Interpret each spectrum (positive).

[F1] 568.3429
(104.1068,172) (C5H14NO+); (105.1069,41); (124.9979,58) (C2H6O4P+); (184.0722,1000) (C5H15NO4P+); (185.0779,68); (550.3275,56) (C30H49NO6P+); (565.3804,118); (566.3867,66); (568.3376,78) (precursor)
Result: A weak lead: LPC 22:6, C30H50NO7P, [M+H]+. Confidence 0.58. RT 364 s.

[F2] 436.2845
(110.0970,182) (C7H12N+); (120.0234,117); (122.1036,112); (124.9992,91) (C2H6O4P+); (129.0703,102) (C10H9+); (158.9925,121); (168.0670,93) (C8H10NO3+); (185.0930,104) (C6H18O4P+); (189.9932,93); (192.9510,97); (207.0917,89); (213.0396,108); (217.0905,91); (235.1259,177); (236.8900,121); (264.2666,1000) (C18H34N+); (265.2721,240); (282.2768,532) (C18H36NO+); (283.2780,227); (299.1304,102); (301.2614,132); (313.1097,104); (314.8818,138); (349.1885,102); (361.0958,110); (362.2402,156); (434.2934,100); (436.2806,108) (precursor)
Result: Tentative composition C21H43NO6P+. A better scan would help confirm this. Confidence 0.81. RT 364 s.

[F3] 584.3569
(104.1022,106); (108.0539,123); (125.0549,114); (143.0879,136); (184.0715,119) (C10H11NNaO+); (209.1133,108) (C10H18NaO3+); (235.1303,117); (249.0715,155); (275.1223,136) (C14H20NaO4+); (317.2366,125); (333.0792,125); (338.0738,112); (339.3960,144); (359.2341,127) (C24H32NaO+); (381.1882,112); (384.1430,117) (C19H23NNaO6+); (388.9753,127); (396.0210,110); (407.8908,121); (413.1408,123); (425.2532,195); (427.1937,106); (462.0421,112); (482.2879,117); (498.5899,121); (505.1974,121); (525.2826,1000) (C29H42NaO7+); (526.2880,413)
Result: [M+Na]+ of C32H51NO7; a weak lead is LDGCC 22:6, CCC=CCC=CCC=CCC=CCC=CCC=CCCC(=O)OCC(O)COC(OCC[N+](C)(C)C)C(=O)[O-] or something close to it. This ion alone may not settle the call. Confidence 0.58. RT 365 s.

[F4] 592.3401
(98.9769,67); (104.1050,194) (C5H14NO+); (119.0824,67); (139.0745,57); (146.9806,1000) (C2H5NaO4P+); (147.0063,69); (148.9825,115); (149.1283,64); (173.0187,65); (184.0797,77); (193.0867,84) (C11H13O3+); (203.0514,69); (207.9988,88); (335.2553,60); (349.2824,64); (387.2909,217); (388.2926,101); (409.2722,161); (410.2766,86) (C21H42NNaO3P+); (411.2949,59); (416.1606,73); (424.3076,83); (453.0862,70); (513.3631,58); (531.2537,70); (533.2641,480) (C27H43NaO7P+); (534.2687,140); (592.3427,148) (precursor)
Result: Likely the lipid LPC 22:5 (C30H52NO7P, [M+Na]+). A better scan would help confirm this. Confidence 0.77. RT 368 s.

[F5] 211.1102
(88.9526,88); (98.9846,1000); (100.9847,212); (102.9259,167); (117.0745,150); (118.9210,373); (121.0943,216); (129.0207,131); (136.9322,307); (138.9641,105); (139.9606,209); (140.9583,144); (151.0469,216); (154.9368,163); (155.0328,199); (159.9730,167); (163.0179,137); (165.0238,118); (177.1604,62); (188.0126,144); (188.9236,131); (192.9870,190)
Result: Tentative composition C8H20O4P+. Some main peaks are unassigned, so the spectrum may be mixed. RT 371 s.

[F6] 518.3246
(95.0838,64); (104.1058,503) (C5H14NO+); (105.0691,82); (105.1066,74); (131.0862,73) (C10H11+); (146.9803,228) (C2H5NaO4P+); (184.0687,74); (202.0827,66); (234.0749,68); (290.1574,68); (303.2447,64); (313.2710,210) (C19H37O3+); (369.2044,66) (C16H34O7P+); (374.0884,68); (385.2366,64); (389.8950,70); (408.4625,73); (415.2517,64); (417.2921,65); (419.1747,86); (422.9764,72); (440.8888,70); (451.5117,68); (459.2481,1000) (C21H41NaO7P+); (460.2521,364); (461.2542,88); (486.7833,78); (504.3487,72)
Result: Likely the lipid LPC 16:0 (C24H50NO7P, [M+Na]+). Confidence 0.73. RT 375 s.

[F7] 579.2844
(104.1056,95); (115.0368,68) (C3H8NaO3+); (127.0394,77) (C6H7O3+); (128.0328,66); (147.0119,92) (C5H7O3S+); (147.1205,73) (C8H19S+); (149.0191,60); (153.0398,65) (C4H9O6+); (230.9930,149); (269.7458,67); (283.0153,65); (300.9240,63); (323.0348,63); (324.0331,63); (339.1537,117); (341.0487,268) (C9H18NaO10S+); (342.0713,63); (353.2670,1000); (354.2676,179); (355.2661,101); (357.1719,135); (445.2755,66); (449.3580,59); (451.2119,125); (481.3283,93); (482.3427,113); (482.8705,62); (527.7068,58)
Result: A weak lead: SQMG 16:0, C25H48O11S, [M+Na]+. Confidence 0.60. RT 380 s.

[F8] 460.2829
(104.1105,52); (120.9646,278); (145.9939,161); (164.0080,55) (C2H8NNaO4P+); (176.9917,902) (C3H7NaO5P+); (177.9952,107); (195.0023,99) (C3H9NaO6P+); (210.9715,55); (228.9784,117); (249.1380,55); (252.1248,76); (265.1047,54); (266.2853,171) (C18H36N+); (270.9301,54); (275.0799,54); (286.3092,58) (C18H40NO+); (307.1840,61); (328.9485,60); (331.1504,57); (337.2710,152) (C19H38NaO3+); (346.9633,71); (386.2202,55); (399.2226,58) (C19H37NaO5P+); (417.2372,1000) (C19H39NaO6P+); (418.2417,269); (419.2627,128); (437.1859,55); (451.2114,56)
Result: A weak lead: LPE O-16:1, C21H44NO6P, [M+Na]+. Confidence 0.59. RT 381 s.

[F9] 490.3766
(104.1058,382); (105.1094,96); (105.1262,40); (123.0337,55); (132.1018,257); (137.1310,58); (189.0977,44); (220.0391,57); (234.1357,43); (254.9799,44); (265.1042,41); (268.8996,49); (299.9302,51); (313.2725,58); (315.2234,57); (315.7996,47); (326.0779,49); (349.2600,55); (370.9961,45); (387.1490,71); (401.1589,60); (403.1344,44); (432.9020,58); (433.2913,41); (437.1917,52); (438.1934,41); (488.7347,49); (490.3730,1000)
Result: Tentative composition C26H52NO7+. A better scan would help confirm this. RT 384 s.

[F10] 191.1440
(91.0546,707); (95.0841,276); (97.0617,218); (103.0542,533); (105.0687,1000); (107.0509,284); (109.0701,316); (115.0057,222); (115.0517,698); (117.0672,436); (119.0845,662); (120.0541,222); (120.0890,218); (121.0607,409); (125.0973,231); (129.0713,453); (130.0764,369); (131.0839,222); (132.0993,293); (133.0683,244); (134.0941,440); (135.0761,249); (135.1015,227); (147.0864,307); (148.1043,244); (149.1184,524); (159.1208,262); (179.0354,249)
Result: Tentative composition C13H19O+. Some main peaks are unassigned, so the spectrum may be mixed. RT 385 s.

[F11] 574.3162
(109.1003,193) (C8H13+); (121.1000,313) (C9H13+); (123.1152,326) (C9H15+); (130.0399,190); (131.0837,180) (C10H11+); (133.0988,291); (145.1066,237); (155.0142,206); (163.1170,215); (163.1525,184); (173.0200,222) (C3H10O6P+); (184.0715,649) (C5H15NO4P+); (189.1631,316) (C14H21+); (199.1452,234); (209.0213,187); (213.1589,374); (232.1784,206); (267.1268,209); (271.8705,196); (275.0860,190); (297.2509,184); (319.2283,212) (C20H31O3+); (371.2333,199) (C20H36O4P+); (389.3036,1000) (C25H41O3+); (390.3086,646) (C21H45NO3P+); (402.2988,187) (C25H40NO3+); (481.1348,180); (488.9188,187)
Result: Tentative composition C28H49NO9P+. Confidence 0.63. RT 390 s.

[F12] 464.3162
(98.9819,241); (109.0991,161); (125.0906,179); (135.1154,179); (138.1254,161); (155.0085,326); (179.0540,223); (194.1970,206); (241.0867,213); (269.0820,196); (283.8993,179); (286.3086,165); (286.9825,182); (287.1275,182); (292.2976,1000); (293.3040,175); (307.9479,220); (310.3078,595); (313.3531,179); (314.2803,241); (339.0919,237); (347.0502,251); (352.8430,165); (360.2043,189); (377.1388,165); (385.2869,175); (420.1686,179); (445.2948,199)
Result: Tentative composition C23H47NO6P+. A better scan would help confirm this. RT 391 s.

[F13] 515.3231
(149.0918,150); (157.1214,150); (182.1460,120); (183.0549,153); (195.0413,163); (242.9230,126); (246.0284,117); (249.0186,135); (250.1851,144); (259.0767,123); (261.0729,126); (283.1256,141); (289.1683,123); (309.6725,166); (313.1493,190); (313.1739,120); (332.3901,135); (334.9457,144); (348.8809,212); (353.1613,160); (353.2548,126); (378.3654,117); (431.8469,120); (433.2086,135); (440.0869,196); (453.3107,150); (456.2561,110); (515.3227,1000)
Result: Tentative composition C25H48NaO9+. This ion alone may not settle the call. RT 394 s.

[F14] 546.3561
(104.1061,250) (C5H14NO+); (107.9663,43); (146.9822,107); (184.0726,145); (194.9330,47); (207.9975,79) (C3H8NNaO6P+); (283.0888,50); (330.8463,47); (340.2368,45); (341.3064,132) (C21H41O3+); (342.3064,60); (345.0553,43); (373.2383,79) (C16H38O7P+); (401.2486,42); (435.0124,45); (443.2528,67) (C21H41NaO6P+); (454.7060,45); (461.2626,274) (C21H43NaO7P+); (463.2764,42); (477.2281,68); (483.2508,42); (487.2782,1000) (C23H45NaO7P+); (488.0840,50); (488.2807,393); (489.2791,94); (506.3566,76); (527.0392,43); (546.3528,146) (precursor)
Result: A weak lead: LPC 18:0, C26H54NO7P, [M+Na]+. Confidence 0.69. RT 409 s.

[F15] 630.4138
(107.0902,148); (146.9805,177) (C2H5NaO4P+); (155.1744,145); (158.9604,137); (176.0948,148); (180.1132,165); (184.0769,134) (C12H10NO+); (204.0397,148); (337.2152,137); (348.1641,151); (349.1525,194); (350.1685,151); (355.1540,140) (C14H28O8P+); (363.2106,214); (364.2237,140); (397.2387,134) (C18H38O7P+); (401.1673,154) (C17H31NaO7P+); (447.3419,419); (447.4110,168); (470.3061,157); (475.3042,145); (486.2086,165); (541.8954,140); (571.3361,1000) (C28H53NaO8P+); (571.4272,151); (572.3029,142); (572.3503,262); (630.4175,262) (precursor)
Result: A weak lead: PC 23:0, C31H62NO8P, [M+Na]+. This ion alone may not settle the call. Confidence 0.64. RT 411 s.

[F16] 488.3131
(120.9635,101); (145.9966,58) (C2H6NNaO3P+); (176.9914,579) (C3H7NaO5P+); (177.9930,45); (195.0015,182); (295.3121,46); (365.1350,43); (365.3010,73) (C21H42NaO3+); (427.2602,62) (C21H41NaO5P+); (445.2682,1000) (C21H43NaO6P+); (446.2677,328) (C20H42NNaO6P+); (447.2731,111); (488.3073,47) (precursor)
Result: A weak lead: LPE O-18:1, C23H48NO6P, [M+Na]+. Confidence 0.58. RT 415 s.

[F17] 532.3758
(104.1073,728) (C5H14NO+); (123.0757,124); (136.1145,143); (146.9805,108) (C2H5NaO4P+); (170.9904,131); (193.0841,103); (199.0305,113); (203.0147,127); (204.0055,127); (204.9646,103); (222.9805,110); (242.0213,134); (243.0813,113); (262.0241,171); (262.9266,122); (277.1733,115); (284.0072,134); (294.3286,120); (296.7337,124); (342.1890,103); (395.1748,122); (403.3026,113); (422.8702,113); (445.2998,108); (468.2410,101); (471.3036,129); (473.2969,1000) (C23H47NaO6P+); (474.3057,420)
Result: C26H56NNaO6P+; most likely C26H56NO6P as [M+Na]+. No structure assigned. Class: Glycerophospholipids. Confidence 0.73. RT 418 s.

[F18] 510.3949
(61.0767,52); (89.9086,66); (103.9966,54); (104.1061,1000) (C5H14NO+); (105.1088,230); (124.9414,56); (125.0016,357); (143.0046,57); (145.0490,106); (167.9801,78); (179.9738,63); (181.0170,61); (184.0732,567) (C5H15NO4P+); (185.0744,52); (192.9371,50); (199.0392,56); (240.0926,103); (268.1686,52); (319.1855,55); (373.2490,50); (392.3738,86); (424.7947,57); (428.1401,59); (449.2253,75); (464.3549,51) (C24H51NO5P+); (467.2445,86); (473.3005,96); (510.3898,383) (precursor)
Result: C26H57NO6P+; most likely C26H56NO6P as [M+H]+. No structure assigned. Class: Glycerophospholipids. Confidence 0.80. RT 419 s.

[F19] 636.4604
(94.0794,60); (104.1025,59); (167.0629,48); (171.1545,52); (181.9877,54); (184.0724,1000) (C5H15NO4P+); (185.0786,185); (191.0652,48); (218.1629,56); (219.1428,62); (261.1858,62) (C17H25O2+); (277.9559,49); (289.1619,49); (332.2163,50); (335.2156,46); (352.2459,75); (393.2467,83); (399.2007,46); (399.9327,56); (400.8760,46); (425.2268,45) (C19H38O8P+); (440.0080,75); (478.3289,52) (C24H49NO6P+); (494.7681,54); (504.8141,65); (561.1930,56); (567.4145,45); (636.4633,130) (precursor)
Result: Likely the lipid PC 25:0 (C33H66NO8P, [M+H]+). Confidence 0.75. RT 422 s.

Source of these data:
Source: Acropora yongei
Instrument: maXis
This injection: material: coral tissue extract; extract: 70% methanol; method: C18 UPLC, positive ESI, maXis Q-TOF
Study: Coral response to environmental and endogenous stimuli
